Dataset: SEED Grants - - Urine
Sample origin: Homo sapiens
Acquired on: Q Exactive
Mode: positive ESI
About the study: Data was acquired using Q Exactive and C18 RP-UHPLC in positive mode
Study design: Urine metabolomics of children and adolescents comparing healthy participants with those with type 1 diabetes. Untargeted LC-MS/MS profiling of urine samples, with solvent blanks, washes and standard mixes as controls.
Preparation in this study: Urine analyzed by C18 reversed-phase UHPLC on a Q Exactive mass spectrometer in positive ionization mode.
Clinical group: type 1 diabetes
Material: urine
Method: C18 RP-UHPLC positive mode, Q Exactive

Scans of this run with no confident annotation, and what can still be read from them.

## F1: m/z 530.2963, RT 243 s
301.215	100	C20H29O2+
273.221	77	C19H29O+
159.117	45	C12H15+
255.211	29	C19H27+
133.101	27	C10H13+
95.086	23	C7H11+
291.232	21	C19H31O2+
319.190	20	C19H27O4+
319.227	19	C20H31O3+
121.102	18	C9H13+
147.117	17	C11H15+
107.086	15	C8H11+
109.101	15	C8H13+
119.085	15	C9H11+
81.070	14	C6H9+
173.133	14	C13H17+
145.101	13	C11H13+
187.148	13	C14H19+
135.117	13	C10H15+
353.231	13	C20H33O5+
161.132	12	C12H17+
93.070	12	C7H9+
Annotation: Likely formula C26H40O10 ([M+NH4]+, ion C26H44NO10+). This scan alone may not settle the call. (p = 0.84)

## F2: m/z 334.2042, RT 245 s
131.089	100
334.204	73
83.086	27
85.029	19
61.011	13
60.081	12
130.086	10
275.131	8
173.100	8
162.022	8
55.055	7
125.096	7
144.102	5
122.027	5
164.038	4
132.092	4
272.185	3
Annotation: Tentative formulas, best first: C16H32NO4S+ 0.82. Top candidate: [M+H]+ of C16H31NO4S. Assuming C16H32NO4S+: main product ions: 275.131 C13H23O4S+, 173.100 C9H17OS+, 162.022 C5H8NO3S+, 144.102 C7H14NO2+, 131.089 C7H15S+, 130.086 C6H12NO2+, 125.096 C8H13O+, 122.027 C3H8NO2S+, 85.029 C4H5O2+, 83.086 C6H11+, 61.011 C2H5S+, 60.081 C3H10N+, 55.055 C4H7+.

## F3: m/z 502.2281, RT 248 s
153.055	100	C8H9O3+
85.029	75	C4H5O2+
149.023	72	C8H5O3+
180.102	66	C10H14NO2+
69.070	33	C5H9+
291.159	29	C17H23O4+
167.033	27	C8H7O4+
193.086	27	C11H13O3+
143.143	21	C9H19O+
83.086	19	C6H11+
219.175	19	C15H23O+
162.112	17	C7H16NO3+
135.117	16	C10H15+
123.117	14	C9H15+
60.081	13
107.086	12	C8H11+
125.133	12	C9H17+
95.085	12	C7H11+
93.070	11	C7H9+
144.102	11
61.040	11
141.128	11	C9H17O+
Annotation: Tentative composition C23H36NO11+. (p = 0.87)

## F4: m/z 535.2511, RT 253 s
359.220	100	C20H32NaO4+
299.152	12
360.223	12
535.253	7	C26H40NaO10+ precursor
62.060	4
322.275	3
Annotation: Likely formula C26H40O10 ([M+Na]+, ion C26H40NaO10+). This scan alone may not settle the call. (p = 0.79)

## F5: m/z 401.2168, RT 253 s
225.146	100
207.174	55	C14H23O+
95.086	54	C7H11+
81.070	42	C6H9+
189.164	41	C14H21+
85.029	41	C4H5O2+
109.101	29	C8H13+
107.086	20	C8H11+
97.101	19	C7H13+
179.179	19	C13H23+
60.081	18
121.101	18	C9H13+
123.117	18	C9H15+
133.102	17	C10H13+
83.086	16	C6H11+
119.085	15	C9H11+
163.148	14	C12H19+
93.070	13	C7H9+
225.185	12	C14H25O2+
69.070	12	C5H9+
67.055	12	C5H7+
221.154	11	C14H21O2+
Annotation: The ion is C20H33O8+. (p = 0.91)

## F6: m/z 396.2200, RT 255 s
272.128	100
185.154	84	C11H21O2+
167.143	78	C11H19O+
149.133	42	C11H17+
83.086	13	C6H11+
95.086	11	C7H11+
125.133	10	C9H17+
69.070	9	C5H9+
111.080	9	C7H11O+
107.086	7	C8H11+
109.101	7	C8H13+
97.065	7	C6H9O+
121.101	7	C9H13+
203.164	6	C11H23O3+
129.091	6	C7H13O2+
115.075	6	C6H11O2+
93.070	5	C7H9+
186.157	5
71.086	5	C5H11+
57.070	5	C4H9+
81.070	4	C6H9+
85.028	4	C4H5O2+
Annotation: Likely formula C17H30O9 ([M+NH4]+, ion C17H34NO9+). (p = 0.96)

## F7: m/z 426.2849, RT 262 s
426.285	100	C23H40NO6+ precursor
99.080	58	C6H11O+
71.086	35	C5H11+
107.086	34	C8H11+
233.154	33	C15H21O2+
81.070	23	C6H9+
91.054	18	C7H7+
189.164	11	C14H21+
79.054	10	C6H7+
133.101	10	C10H13+
95.085	10	C7H11+
105.070	10	C8H9+
85.028	10	C4H5O2+
123.117	9	C9H15+
208.134	8	C12H18NO2+
119.086	8	C9H11+
250.144	8	C14H20NO3+
135.116	8	C10H15+
144.102	7	C7H14NO2+
60.081	7	C3H10N+
121.101	7	C9H13+
67.055	7	C5H7+
Annotation: A weak lead: CAR 16:3;O2, C23H39NO6, [M+H]+. (p = 0.74)

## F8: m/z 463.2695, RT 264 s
269.226	100	C20H29+
159.117	44	C12H15+
81.070	44	C6H9+
95.085	43	C7H11+
213.164	42	C16H21+
145.101	35	C11H13+
119.086	35	C9H11+
147.117	32	C11H15+
161.132	31	C12H17+
133.101	30	C10H13+
173.132	30	C13H17+
107.086	29	C8H11+
109.101	29	C8H13+
121.101	27	C9H13+
201.164	25	C15H21+
105.070	25	C8H9+
209.117	24	C12H17O3+
93.070	23	C7H9+
171.117	22	C13H15+
175.148	22	C13H19+
85.028	22	C4H5O2+
229.195	21	C17H25+
Annotation: Tentative composition C26H39O7+. (p = 0.59)
